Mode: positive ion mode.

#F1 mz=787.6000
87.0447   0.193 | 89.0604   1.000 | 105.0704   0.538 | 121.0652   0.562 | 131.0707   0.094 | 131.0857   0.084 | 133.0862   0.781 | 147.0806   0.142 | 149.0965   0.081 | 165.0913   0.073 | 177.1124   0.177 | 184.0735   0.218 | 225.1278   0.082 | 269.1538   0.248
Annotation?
Low-mass fragments fit 149.0965 C10H13O+, 133.0862 C6H13O3+, 131.0857 C10H11+, 131.0707 C6H11O3+, 121.0652 C8H9O+, 105.0704 C8H9+, 89.0604 C4H9O2+, 87.0447 C4H7O2+. Commonly read as 133.0862 (polyethylene glycol unit), 89.0604 (polyethylene glycol unit), though other structures fit. Elutes at 14.1 min.

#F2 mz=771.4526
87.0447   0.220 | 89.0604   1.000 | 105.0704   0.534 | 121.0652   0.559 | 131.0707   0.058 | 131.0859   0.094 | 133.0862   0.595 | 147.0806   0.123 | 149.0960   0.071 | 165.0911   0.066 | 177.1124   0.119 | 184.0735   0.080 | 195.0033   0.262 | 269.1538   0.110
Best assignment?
Low-mass fragments fit 133.0862 C6H13O3+, 131.0859 C10H11+, 131.0707 C6H11O3+, 121.0652 C8H9O+, 105.0704 C8H9+, 89.0604 C4H9O2+, 87.0447 C4H7O2+. Commonly read as 133.0862 (polyethylene glycol unit), 89.0604 (polyethylene glycol unit), though other structures fit. Elutes at 14.1 min.

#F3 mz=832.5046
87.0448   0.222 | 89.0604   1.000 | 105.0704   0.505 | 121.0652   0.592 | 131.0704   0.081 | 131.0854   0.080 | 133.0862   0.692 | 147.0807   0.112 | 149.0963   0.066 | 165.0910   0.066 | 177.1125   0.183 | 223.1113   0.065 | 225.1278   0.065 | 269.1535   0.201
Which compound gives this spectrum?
Low-mass fragments fit 149.0963 C10H13O+, 133.0862 C6H13O3+, 131.0854 C10H11+, 121.0652 C8H9O+, 105.0704 C8H9+, 89.0604 C4H9O2+, 87.0448 C4H7O2+. Commonly read as 133.0862 (polyethylene glycol unit), 89.0604 (polyethylene glycol unit), though other structures fit. Elutes at 14.1 min.

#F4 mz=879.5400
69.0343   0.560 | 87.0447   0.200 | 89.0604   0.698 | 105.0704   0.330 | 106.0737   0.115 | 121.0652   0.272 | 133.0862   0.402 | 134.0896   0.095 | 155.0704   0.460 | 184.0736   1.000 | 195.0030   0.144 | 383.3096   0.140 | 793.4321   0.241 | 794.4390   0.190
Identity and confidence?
Low-mass fragments fit 133.0862 C6H13O3+, 121.0652 C8H9O+, 105.0704 C8H9+, 89.0604 C4H9O2+, 87.0447 C4H7O2+, 69.0343 C4H5O+. Commonly read as 133.0862 (polyethylene glycol unit), 89.0604 (polyethylene glycol unit), though other structures fit. Elutes at 14.0 min.

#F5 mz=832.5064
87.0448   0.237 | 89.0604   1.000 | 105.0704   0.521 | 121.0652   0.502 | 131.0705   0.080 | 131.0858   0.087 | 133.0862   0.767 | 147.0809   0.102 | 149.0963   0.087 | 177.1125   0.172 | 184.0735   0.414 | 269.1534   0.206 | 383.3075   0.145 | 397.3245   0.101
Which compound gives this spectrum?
Low-mass fragments fit 149.0963 C10H13O+, 133.0862 C6H13O3+, 131.0858 C10H11+, 131.0705 C6H11O3+, 121.0652 C8H9O+, 105.0704 C8H9+, 89.0604 C4H9O2+, 87.0448 C4H7O2+. Commonly read as 133.0862 (polyethylene glycol unit), 89.0604 (polyethylene glycol unit), though other structures fit. Elutes at 14.2 min.

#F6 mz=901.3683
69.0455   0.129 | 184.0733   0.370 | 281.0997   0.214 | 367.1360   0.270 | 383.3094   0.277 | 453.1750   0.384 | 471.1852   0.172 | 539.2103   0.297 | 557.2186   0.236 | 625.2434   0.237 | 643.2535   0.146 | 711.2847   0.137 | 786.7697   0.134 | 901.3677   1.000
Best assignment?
Low-mass fragments fit 69.0455 C3H5N2+. Elutes at 14.1 min.

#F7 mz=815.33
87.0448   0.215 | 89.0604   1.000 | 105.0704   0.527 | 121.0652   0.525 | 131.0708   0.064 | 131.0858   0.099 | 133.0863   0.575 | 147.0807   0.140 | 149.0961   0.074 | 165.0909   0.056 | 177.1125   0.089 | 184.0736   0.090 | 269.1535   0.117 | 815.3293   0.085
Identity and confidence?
Low-mass fragments fit 133.0863 C6H13O3+, 131.0858 C10H11+, 131.0708 C6H11O3+, 121.0652 C8H9O+, 105.0704 C8H9+, 89.0604 C4H9O2+, 87.0448 C4H7O2+. Commonly read as 133.0863 (polyethylene glycol unit), 89.0604 (polyethylene glycol unit), though other structures fit. Elutes at 14.0 min.

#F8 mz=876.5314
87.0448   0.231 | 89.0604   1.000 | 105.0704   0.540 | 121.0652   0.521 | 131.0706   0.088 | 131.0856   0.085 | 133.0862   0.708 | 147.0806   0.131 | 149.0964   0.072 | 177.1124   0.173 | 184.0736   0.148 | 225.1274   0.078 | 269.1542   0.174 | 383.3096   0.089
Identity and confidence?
Low-mass fragments fit 149.0964 C10H13O+, 133.0862 C6H13O3+, 131.0856 C10H11+, 131.0706 C6H11O3+, 121.0652 C8H9O+, 105.0704 C8H9+, 89.0604 C4H9O2+, 87.0448 C4H7O2+. Commonly read as 133.0862 (polyethylene glycol unit), 89.0604 (polyethylene glycol unit), though other structures fit. Elutes at 14.0 min.

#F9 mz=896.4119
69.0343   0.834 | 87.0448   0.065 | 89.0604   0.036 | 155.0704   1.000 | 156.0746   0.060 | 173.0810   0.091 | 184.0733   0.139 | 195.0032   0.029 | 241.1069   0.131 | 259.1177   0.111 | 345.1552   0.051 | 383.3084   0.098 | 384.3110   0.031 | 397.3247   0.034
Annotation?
Low-mass fragments fit 87.0448 C4H7O2+, 69.0343 C4H5O+. Elutes at 14.1 min.

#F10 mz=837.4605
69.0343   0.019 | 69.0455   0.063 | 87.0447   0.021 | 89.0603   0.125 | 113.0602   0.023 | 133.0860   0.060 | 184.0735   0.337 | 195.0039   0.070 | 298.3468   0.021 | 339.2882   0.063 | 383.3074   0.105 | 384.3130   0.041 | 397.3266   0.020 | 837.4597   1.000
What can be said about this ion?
Low-mass fragments fit 113.0602 C6H9O2+, 89.0603 C4H9O2+, 87.0447 C4H7O2+, 69.0455 C3H5N2+, 69.0343 C4H5O+. Commonly read as 89.0603 (polyethylene glycol unit), though other structures fit. Elutes at 14.1 min.

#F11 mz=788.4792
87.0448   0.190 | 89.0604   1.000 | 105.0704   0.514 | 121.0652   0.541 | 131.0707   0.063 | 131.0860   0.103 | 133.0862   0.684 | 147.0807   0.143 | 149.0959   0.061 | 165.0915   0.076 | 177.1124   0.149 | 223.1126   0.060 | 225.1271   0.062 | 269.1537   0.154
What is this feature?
Low-mass fragments fit 133.0862 C6H13O3+, 131.0860 C10H11+, 131.0707 C6H11O3+, 121.0652 C8H9O+, 105.0704 C8H9+, 89.0604 C4H9O2+, 87.0448 C4H7O2+. Commonly read as 133.0862 (polyethylene glycol unit), 89.0604 (polyethylene glycol unit), though other structures fit. Elutes at 14.0 min.

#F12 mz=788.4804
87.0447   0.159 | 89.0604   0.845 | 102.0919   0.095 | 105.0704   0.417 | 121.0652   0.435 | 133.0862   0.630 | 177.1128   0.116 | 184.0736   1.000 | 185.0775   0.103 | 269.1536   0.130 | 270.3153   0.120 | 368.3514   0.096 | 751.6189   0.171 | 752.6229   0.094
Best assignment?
Low-mass fragments fit 133.0862 C6H13O3+, 121.0652 C8H9O+, 105.0704 C8H9+, 102.0919 C5H12NO+, 89.0604 C4H9O2+, 87.0447 C4H7O2+. Commonly read as 133.0862 (polyethylene glycol unit), 89.0604 (polyethylene glycol unit), though other structures fit. Elutes at 14.3 min.

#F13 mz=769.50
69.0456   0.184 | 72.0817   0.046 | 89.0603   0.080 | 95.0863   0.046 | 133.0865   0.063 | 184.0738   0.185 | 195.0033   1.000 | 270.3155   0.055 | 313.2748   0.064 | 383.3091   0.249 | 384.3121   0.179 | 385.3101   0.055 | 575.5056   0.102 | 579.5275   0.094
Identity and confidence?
Low-mass fragments fit 133.0865 C6H13O3+, 89.0603 C4H9O2+, 69.0456 C3H5N2+. Elutes at 14.1 min.

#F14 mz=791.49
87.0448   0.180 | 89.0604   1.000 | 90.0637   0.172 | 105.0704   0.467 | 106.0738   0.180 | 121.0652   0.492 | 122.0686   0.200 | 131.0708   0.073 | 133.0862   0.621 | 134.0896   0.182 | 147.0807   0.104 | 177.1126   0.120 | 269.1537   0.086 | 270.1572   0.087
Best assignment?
Low-mass fragments fit 133.0862 C6H13O3+, 131.0708 C6H11O3+, 121.0652 C8H9O+, 105.0704 C8H9+, 89.0604 C4H9O2+, 87.0448 C4H7O2+. Commonly read as 133.0862 (polyethylene glycol unit), 89.0604 (polyethylene glycol unit), though other structures fit. Elutes at 14.0 min.

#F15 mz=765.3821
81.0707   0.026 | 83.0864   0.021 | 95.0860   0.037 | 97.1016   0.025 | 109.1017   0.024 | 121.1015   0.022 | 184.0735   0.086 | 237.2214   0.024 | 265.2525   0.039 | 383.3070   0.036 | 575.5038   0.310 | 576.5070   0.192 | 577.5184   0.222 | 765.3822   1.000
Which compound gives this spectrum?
Low-mass fragments fit 121.1015 C9H13+, 109.1017 C8H13+, 97.1016 C7H13+, 95.0860 C7H11+, 83.0864 C6H11+, 81.0707 C6H9+. Elutes at 14.0 min.

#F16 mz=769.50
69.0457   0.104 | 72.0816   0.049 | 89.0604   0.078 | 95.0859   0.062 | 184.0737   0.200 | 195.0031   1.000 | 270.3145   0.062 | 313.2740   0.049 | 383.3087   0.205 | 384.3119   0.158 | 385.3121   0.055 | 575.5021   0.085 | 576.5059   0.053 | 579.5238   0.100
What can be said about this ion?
Low-mass fragments fit 95.0859 C7H11+, 89.0604 C4H9O2+, 69.0457 C3H5N2+. Elutes at 14.2 min.

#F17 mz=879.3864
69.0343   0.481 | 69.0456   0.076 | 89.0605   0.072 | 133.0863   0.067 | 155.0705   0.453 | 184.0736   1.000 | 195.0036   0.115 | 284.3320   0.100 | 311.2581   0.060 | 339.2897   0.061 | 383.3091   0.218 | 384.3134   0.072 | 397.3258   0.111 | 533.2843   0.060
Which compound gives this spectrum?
Low-mass fragments fit 155.0705 C8H11O3+, 133.0863 C6H13O3+, 89.0605 C4H9O2+, 69.0456 C3H5N2+, 69.0343 C4H5O+. Elutes at 14.2 min.

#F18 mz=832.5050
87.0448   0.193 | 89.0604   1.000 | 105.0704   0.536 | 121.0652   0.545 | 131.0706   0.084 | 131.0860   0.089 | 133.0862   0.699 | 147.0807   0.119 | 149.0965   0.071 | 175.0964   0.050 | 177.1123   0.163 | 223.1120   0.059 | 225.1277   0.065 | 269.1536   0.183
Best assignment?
Low-mass fragments fit 149.0965 C10H13O+, 133.0862 C6H13O3+, 131.0860 C10H11+, 131.0706 C6H11O3+, 121.0652 C8H9O+, 105.0704 C8H9+, 89.0604 C4H9O2+, 87.0448 C4H7O2+. Commonly read as 133.0862 (polyethylene glycol unit), 89.0604 (polyethylene glycol unit), though other structures fit. Elutes at 14.0 min.

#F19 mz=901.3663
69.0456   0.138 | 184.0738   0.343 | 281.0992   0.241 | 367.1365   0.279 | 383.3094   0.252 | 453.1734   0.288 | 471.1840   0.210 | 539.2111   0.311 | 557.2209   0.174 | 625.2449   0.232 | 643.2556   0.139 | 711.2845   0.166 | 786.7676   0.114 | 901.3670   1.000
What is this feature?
Low-mass fragments fit 69.0456 C3H5N2+. Elutes at 14.0 min.

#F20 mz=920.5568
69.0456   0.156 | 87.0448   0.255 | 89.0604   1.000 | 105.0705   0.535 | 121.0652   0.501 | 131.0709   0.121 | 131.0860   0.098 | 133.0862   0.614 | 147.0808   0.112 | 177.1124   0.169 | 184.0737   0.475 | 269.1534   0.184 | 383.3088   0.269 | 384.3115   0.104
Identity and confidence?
Low-mass fragments fit 133.0862 C6H13O3+, 131.0860 C10H11+, 131.0709 C6H11O3+, 121.0652 C8H9O+, 105.0705 C8H9+, 89.0604 C4H9O2+, 87.0448 C4H7O2+, 69.0456 C3H5N2+. Commonly read as 133.0862 (polyethylene glycol unit), 89.0604 (polyethylene glycol unit), though other structures fit. Elutes at 14.0 min.

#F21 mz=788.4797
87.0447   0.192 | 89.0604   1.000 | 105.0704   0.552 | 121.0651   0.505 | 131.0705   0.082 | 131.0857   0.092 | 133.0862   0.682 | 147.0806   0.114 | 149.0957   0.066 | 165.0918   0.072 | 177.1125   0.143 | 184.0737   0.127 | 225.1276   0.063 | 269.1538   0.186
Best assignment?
Low-mass fragments fit 133.0862 C6H13O3+, 131.0857 C10H11+, 131.0705 C6H11O3+, 121.0651 C8H9O+, 105.0704 C8H9+, 89.0604 C4H9O2+, 87.0447 C4H7O2+. Commonly read as 133.0862 (polyethylene glycol unit), 89.0604 (polyethylene glycol unit), though other structures fit. Elutes at 14.1 min.

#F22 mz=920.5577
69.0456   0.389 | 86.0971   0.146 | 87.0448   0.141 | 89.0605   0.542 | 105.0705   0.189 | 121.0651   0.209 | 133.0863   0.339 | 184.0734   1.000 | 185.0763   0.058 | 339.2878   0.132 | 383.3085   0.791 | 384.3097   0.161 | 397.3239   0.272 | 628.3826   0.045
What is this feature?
Low-mass fragments fit 133.0863 C6H13O3+, 121.0651 C8H9O+, 105.0705 C8H9+, 89.0605 C4H9O2+, 87.0448 C4H7O2+, 86.0971 C5H12N+, 69.0456 C3H5N2+. Commonly read as 133.0863 (polyethylene glycol unit), 89.0605 (polyethylene glycol unit), though other structures fit. Elutes at 14.1 min.

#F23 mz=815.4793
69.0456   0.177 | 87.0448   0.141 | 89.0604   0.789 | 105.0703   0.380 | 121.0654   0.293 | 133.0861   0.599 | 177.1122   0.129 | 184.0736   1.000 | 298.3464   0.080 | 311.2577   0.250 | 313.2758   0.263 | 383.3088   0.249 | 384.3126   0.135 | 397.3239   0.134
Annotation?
Low-mass fragments fit 121.0654 C8H9O+, 105.0703 C8H9+, 89.0604 C4H9O2+, 87.0448 C4H7O2+, 69.0456 C3H5N2+. Commonly read as 89.0604 (polyethylene glycol unit), though other structures fit. Elutes at 14.1 min.

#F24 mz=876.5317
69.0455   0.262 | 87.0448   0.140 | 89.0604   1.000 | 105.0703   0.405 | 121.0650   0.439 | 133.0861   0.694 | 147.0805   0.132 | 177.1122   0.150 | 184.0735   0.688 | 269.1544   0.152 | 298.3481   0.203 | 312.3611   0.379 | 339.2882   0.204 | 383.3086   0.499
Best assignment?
Low-mass fragments fit 133.0861 C6H13O3+, 121.0650 C8H9O+, 105.0703 C8H9+, 89.0604 C4H9O2+, 87.0448 C4H7O2+, 69.0455 C3H5N2+. Commonly read as 133.0861 (polyethylene glycol unit), 89.0604 (polyethylene glycol unit), though other structures fit. Elutes at 14.1 min.

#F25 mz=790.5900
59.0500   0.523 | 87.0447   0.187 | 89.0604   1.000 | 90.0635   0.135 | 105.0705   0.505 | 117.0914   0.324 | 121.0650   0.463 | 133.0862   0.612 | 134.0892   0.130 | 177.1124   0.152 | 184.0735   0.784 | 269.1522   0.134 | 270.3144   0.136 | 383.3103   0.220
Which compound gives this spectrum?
Low-mass fragments fit 133.0862 C6H13O3+, 121.0650 C8H9O+, 117.0914 C6H13O2+, 105.0705 C8H9+, 89.0604 C4H9O2+, 87.0447 C4H7O2+, 59.0500 C3H7O+. Commonly read as 133.0862 (polyethylene glycol unit), 89.0604 (polyethylene glycol unit), though other structures fit. Elutes at 14.2 min.

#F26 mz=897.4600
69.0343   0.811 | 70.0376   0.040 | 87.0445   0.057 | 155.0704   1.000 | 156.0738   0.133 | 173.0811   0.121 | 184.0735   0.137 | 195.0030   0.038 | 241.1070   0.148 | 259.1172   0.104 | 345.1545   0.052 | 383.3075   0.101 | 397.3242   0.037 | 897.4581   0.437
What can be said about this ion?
Low-mass fragments fit 87.0445 C4H7O2+, 69.0343 C4H5O+. Elutes at 13.9 min.

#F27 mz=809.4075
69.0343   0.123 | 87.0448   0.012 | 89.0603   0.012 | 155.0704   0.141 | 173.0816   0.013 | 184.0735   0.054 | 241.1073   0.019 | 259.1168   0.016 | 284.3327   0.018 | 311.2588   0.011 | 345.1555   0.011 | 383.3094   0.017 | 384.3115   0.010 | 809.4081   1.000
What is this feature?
Low-mass fragments fit 89.0603 C4H9O2+, 87.0448 C4H7O2+, 69.0343 C4H5O+. Elutes at 14.0 min.

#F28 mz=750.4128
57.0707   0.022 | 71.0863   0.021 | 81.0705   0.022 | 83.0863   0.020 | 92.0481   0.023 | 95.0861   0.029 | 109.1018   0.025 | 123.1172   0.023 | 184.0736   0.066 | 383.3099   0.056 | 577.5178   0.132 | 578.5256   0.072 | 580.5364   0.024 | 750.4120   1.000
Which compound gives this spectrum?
Low-mass fragments fit 123.1172 C9H15+, 109.1018 C8H13+, 95.0861 C7H11+, 83.0863 C6H11+, 81.0705 C6H9+, 71.0863 C5H11+, 57.0707 C4H9+. Elutes at 14.1 min.

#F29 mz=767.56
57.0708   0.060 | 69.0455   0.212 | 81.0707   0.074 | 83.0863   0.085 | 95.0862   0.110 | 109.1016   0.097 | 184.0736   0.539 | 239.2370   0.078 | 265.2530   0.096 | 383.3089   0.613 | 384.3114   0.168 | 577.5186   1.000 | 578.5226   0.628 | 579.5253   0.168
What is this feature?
Best ion formula, uncertain: C40H81NO10P+. What was isolated is the M+1 isotope of that ion. Estimated probability 0.78. Elutes at 14.1 min.

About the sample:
Organism or sample type: Nostoc punctiforme
Mass spectrometer: Q Exactive
Preparation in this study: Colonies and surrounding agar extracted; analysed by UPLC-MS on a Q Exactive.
Sample metadata: strain: ATCC 29133 (PCC 73102); genotype: pks2 knockout
Dataset: Nostoc punctiforme ATCC 29133
Repository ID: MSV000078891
